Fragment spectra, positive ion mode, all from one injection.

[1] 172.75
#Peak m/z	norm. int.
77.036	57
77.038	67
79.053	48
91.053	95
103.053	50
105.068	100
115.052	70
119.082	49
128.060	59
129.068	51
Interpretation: Formula: undetermined. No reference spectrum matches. Elutes at 18.9 min.

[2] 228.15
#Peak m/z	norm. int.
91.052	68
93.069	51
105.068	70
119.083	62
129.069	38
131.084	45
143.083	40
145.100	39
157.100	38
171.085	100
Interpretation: Formula: undetermined. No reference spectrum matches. Elutes at 18.8 min.

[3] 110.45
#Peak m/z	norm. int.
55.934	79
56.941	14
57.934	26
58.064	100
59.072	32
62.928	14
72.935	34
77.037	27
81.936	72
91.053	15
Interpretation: Formula: undetermined. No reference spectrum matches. Elutes at 18.9 min.

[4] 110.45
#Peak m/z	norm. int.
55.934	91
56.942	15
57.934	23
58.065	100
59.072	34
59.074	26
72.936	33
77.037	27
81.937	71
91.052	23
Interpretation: Formula: undetermined. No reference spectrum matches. Elutes at 18.8 min.

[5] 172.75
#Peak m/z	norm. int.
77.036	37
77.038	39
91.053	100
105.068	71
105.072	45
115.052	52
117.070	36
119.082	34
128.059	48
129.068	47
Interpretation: Formula: undetermined. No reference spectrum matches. Elutes at 18.8 min.

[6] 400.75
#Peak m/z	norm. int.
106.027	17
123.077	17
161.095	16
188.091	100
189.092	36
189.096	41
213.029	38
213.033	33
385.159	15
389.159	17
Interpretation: Formula: undetermined. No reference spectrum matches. Elutes at 18.9 min.

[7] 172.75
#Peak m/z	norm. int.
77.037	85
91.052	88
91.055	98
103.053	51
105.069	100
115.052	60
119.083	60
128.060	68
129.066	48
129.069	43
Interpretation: Formula: undetermined. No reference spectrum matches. Elutes at 18.9 min.

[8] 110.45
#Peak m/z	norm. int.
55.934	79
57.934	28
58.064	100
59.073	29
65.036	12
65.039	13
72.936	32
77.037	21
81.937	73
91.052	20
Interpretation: Formula: undetermined. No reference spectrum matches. Elutes at 18.8 min.

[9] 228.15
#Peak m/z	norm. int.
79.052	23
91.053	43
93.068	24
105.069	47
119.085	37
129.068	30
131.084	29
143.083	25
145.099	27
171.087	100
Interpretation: Formula: undetermined. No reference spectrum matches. Elutes at 18.9 min.

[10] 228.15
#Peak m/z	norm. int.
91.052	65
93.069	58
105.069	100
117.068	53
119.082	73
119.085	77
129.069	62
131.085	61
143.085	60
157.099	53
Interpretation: Formula: undetermined. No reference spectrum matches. Elutes at 18.8 min.

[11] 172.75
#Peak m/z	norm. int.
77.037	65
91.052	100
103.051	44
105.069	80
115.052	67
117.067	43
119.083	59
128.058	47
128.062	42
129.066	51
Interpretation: Formula: undetermined. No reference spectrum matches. Elutes at 18.9 min.

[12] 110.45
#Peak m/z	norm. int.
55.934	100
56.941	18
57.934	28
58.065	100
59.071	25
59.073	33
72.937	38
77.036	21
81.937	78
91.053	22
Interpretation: Formula: undetermined. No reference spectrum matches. Elutes at 18.8 min.

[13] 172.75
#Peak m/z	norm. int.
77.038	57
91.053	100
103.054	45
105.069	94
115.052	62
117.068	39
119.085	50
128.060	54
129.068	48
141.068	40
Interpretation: Formula: undetermined. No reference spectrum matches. Elutes at 18.9 min.

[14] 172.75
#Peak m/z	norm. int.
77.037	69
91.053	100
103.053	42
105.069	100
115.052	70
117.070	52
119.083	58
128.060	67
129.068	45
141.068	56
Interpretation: Formula: undetermined. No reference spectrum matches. Elutes at 18.8 min.

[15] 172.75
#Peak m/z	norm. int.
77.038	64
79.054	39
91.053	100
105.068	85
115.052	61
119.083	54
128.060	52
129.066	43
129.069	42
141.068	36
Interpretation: Formula: undetermined. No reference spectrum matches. Elutes at 18.8 min.

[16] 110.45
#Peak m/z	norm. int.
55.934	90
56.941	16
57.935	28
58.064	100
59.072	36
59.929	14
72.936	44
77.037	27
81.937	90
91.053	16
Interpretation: Formula: undetermined. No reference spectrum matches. Elutes at 18.8 min.

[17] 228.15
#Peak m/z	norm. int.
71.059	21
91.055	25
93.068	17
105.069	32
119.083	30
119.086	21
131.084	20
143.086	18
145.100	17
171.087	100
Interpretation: Fragments with one fitting formula: 91.055 C7H7+. Possible markers: 91.055 (benzyl or tropylium). Formula: undetermined. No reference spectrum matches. Elutes at 18.9 min.

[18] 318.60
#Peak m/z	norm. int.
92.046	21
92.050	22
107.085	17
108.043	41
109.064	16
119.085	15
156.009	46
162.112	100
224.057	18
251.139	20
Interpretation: Formula: undetermined. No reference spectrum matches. Elutes at 18.8 min.

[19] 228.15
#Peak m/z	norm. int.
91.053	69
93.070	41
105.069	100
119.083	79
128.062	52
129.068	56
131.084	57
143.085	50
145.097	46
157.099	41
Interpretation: Fragments with one fitting formula: 93.070 C7H9+. Formula: undetermined. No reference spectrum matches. Elutes at 18.8 min.

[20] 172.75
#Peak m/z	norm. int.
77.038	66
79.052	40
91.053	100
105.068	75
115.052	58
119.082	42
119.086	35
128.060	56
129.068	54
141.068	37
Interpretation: Formula: undetermined. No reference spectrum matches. Elutes at 18.9 min.

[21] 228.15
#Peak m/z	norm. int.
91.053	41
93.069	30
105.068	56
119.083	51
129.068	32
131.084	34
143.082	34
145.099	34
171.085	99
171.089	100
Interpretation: Formula: undetermined. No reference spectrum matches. Elutes at 18.8 min.

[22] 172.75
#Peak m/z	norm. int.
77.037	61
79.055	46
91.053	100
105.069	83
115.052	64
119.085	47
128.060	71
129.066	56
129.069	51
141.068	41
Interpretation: Formula: undetermined. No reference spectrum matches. Elutes at 18.8 min.

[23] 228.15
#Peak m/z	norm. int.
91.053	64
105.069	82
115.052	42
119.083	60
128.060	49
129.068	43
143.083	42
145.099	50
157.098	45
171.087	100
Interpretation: Formula: undetermined. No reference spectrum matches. Elutes at 18.9 min.

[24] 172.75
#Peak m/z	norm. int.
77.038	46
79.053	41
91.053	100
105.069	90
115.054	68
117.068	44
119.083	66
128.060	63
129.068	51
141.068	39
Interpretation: Formula: undetermined. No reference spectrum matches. Elutes at 18.8 min.

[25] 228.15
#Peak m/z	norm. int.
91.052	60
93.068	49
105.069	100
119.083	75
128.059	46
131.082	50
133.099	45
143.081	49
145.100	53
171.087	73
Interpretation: Formula: undetermined. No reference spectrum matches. Elutes at 18.8 min.

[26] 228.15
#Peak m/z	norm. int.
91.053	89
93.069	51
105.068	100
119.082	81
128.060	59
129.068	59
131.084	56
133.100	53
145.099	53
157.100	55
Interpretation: Formula: undetermined. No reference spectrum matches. Elutes at 18.8 min.

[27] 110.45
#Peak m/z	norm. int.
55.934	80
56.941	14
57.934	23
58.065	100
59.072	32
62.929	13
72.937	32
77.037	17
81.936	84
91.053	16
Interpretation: Formula: undetermined. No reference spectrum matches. Elutes at 18.9 min.

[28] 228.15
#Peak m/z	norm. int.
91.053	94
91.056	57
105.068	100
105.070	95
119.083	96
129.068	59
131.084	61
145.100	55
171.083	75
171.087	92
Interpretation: Fragments with one fitting formula: 105.070 C8H9+. Formula: undetermined. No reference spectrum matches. Elutes at 18.9 min.

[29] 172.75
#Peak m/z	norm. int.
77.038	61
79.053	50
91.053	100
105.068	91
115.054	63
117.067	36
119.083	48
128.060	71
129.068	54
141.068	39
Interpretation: Formula: undetermined. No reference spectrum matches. Elutes at 18.8 min.

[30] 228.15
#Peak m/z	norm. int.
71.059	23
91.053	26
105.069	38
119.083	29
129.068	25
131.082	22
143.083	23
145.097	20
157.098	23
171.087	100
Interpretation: Formula: undetermined. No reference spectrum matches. Elutes at 18.9 min.

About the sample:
Study organism: Water
Method: in-house method, reversed-phase LC-HRMS
Material: drinking water passive sampler extract
MassIVE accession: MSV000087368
